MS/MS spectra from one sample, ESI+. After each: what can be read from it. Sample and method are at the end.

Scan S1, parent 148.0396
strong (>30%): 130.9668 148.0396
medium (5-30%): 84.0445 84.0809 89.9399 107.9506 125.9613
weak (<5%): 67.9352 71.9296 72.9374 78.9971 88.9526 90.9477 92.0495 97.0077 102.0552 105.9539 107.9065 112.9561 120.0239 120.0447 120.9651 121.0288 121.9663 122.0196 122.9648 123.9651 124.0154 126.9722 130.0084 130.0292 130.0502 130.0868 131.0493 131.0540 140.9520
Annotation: Best ion formula, uncertain: C8H6NO2+. The call may need more than this one scan. Retention 2.1 min.

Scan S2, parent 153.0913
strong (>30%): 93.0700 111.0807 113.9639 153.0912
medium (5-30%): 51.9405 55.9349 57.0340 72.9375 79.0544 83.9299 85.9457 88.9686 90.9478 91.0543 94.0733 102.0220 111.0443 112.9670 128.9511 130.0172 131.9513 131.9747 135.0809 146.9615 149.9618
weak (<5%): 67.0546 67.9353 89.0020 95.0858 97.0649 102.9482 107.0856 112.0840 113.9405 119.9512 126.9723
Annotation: C9H13O2+; most likely C9H12O2 as [M+H]+. No structure assigned. A better scan would help confirm this. Confidence 0.74. Retention 2.1 min.
Structure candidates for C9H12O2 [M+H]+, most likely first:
- 2-Propenyl 2,4-hexadienoate, C=CCOC(=O)C=CC=CC: 0.07
- 4-(5-methyl-2-furanyl)-2-butanone, CC(=O)CCc1ccc(C)o1: 0.03
- other: 0.90
Peak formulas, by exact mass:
- 153.0912 precursor
- 135.0809 C9H11O+ (H2O lost)
- 111.0807 C7H11O+ (C2H2O lost)
- 111.0443 C6H7O2+ (C3H6 lost)
- 97.0649 C6H9O+ (C3H4O lost)
- 95.0858 C7H11+ (C2H2O2 lost)
- 93.0700 C7H9+ (C2H4O2 lost)
- 91.0543 C7H7+ (C2H6O2 lost)
- 79.0544 C6H7+ (C3H6O2 lost)
- 67.0546 C5H7+ (C4H6O2 lost)
- 57.0340 C3H5O+ (C6H8O lost)

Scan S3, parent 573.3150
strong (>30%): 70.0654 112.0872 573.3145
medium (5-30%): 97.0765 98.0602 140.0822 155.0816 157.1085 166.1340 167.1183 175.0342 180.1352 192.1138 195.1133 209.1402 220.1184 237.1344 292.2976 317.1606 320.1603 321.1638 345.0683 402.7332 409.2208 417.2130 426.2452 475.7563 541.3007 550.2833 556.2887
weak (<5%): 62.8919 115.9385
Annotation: [M+H]+ of C27H40N8O6; a weak lead is NC(N)=NCCCC(N)C(=O)N1CCCC1C(=O)N1CCCC1C(=O)NCC(=O)NC(Cc1ccccc1)C(=O)O or something close to it. Class: Polypeptides. Confidence 0.62. Retention 2.1 min.
Structure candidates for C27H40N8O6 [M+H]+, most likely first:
- NC(N)=NCCCC(N)C(=O)N1CCCC1C(=O)N1CCCC1C(=O)NCC(=O)NC(Cc1ccccc1)C(=O)O: 0.62
- other: 0.38
Peak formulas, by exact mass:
- 573.3145 precursor
- 556.2887 C27H38N7O6+ (NH3 lost)
- 417.2130 C21H29N4O5+
- 409.2208 C18H29N6O5+
- 320.1603 C16H22N3O4+
- 317.1606 C16H21N4O3+
- 220.1184 C9H18NO5+
- 209.1402 C10H17N4O+
- 195.1133 C10H15N2O2+
- 192.1138 C10H14N3O+
- 180.1352 C6H18N3O3+
- 167.1183 C9H15N2O+
- 166.1340 C9H16N3+
- 157.1085 C6H13N4O+
- 155.0816 C7H11N2O2+
- 140.0822 C6H10N3O+
- 112.0872 C5H10N3+
- 98.0602 C5H8NO+
- 97.0765 C5H9N2+
- 70.0654 C4H8N+

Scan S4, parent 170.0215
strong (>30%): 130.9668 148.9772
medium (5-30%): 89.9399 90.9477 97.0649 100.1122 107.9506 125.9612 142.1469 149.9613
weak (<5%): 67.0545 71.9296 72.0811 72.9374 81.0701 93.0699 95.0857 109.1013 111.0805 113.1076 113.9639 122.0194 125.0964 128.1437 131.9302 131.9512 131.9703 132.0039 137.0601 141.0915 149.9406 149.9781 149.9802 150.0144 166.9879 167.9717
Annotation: No annotation. Retention 2.1 min.

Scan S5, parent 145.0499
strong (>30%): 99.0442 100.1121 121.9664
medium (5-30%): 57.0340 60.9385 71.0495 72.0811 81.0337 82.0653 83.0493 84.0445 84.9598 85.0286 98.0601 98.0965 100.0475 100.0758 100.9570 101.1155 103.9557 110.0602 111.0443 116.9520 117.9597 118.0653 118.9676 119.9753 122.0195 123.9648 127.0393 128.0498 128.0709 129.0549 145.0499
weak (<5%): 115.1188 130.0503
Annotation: The ion is C6H9O4+. Retention 2.2 min.

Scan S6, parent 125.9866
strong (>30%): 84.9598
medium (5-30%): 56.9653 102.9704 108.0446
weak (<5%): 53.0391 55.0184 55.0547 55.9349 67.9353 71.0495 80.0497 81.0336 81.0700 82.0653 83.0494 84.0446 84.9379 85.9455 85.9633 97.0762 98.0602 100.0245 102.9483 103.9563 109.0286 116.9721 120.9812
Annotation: Probably not a sample metabolite as such: calcium adduct ion, CaC3H4NO2+. Confidence 0.65. Retention 2.2 min.

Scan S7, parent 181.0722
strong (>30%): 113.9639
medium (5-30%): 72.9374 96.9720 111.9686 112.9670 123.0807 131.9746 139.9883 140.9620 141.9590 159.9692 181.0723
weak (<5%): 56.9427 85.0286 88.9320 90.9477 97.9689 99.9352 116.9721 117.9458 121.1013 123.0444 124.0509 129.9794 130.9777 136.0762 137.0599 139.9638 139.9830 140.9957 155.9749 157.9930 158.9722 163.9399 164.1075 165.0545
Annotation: Best ion formula, uncertain: C7H9N4O2+. Some main peaks are unassigned, so the spectrum may be mixed. Retention 2.2 min.

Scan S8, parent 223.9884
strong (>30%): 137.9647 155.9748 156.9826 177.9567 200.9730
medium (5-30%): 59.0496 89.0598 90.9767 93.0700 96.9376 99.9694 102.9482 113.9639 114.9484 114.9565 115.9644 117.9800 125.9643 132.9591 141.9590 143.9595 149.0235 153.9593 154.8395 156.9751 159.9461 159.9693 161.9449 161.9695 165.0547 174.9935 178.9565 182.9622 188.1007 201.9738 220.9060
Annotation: Likely inorganic or metal-containing ion. Confidence 0.80. Retention 2.2 min.

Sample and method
Organism or sample type: Homo sapiens
Acquired on: Q Exactive
Study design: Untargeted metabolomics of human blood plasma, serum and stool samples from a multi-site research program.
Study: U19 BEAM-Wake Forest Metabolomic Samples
